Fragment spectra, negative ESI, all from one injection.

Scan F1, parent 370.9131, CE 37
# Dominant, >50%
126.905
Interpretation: Reads as inorganic or metal-containing ion. (p = 0.65). RT 3055 s.

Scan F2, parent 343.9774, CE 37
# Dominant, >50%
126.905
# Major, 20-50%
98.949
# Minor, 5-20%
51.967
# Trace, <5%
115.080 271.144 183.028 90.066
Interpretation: Reads as inorganic or metal-containing ion. (p = 0.65). RT 3062 s.

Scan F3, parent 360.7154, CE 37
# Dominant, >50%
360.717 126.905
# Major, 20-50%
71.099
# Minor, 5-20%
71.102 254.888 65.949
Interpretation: Reads as inorganic or metal-containing ion. (p = 0.65). RT 3067 s.

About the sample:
Organism or sample type: Mus musculus
Acquired on: Thermo Q Exactive Plus Orbitrap
Sample metadata: material: primary hepatocytes; time: 60 min after glutamine; treatment: 5 mM glutamine resupply after glutamine-free medium; genotype: GLS2 knockout; chromatography: Other; HILICpak VT50 2D column (150 mm x 2.0 mm, 5 µm particle size, Shodex, Japan)
Dataset: GLS2KO vs WT mouse hepatocytes
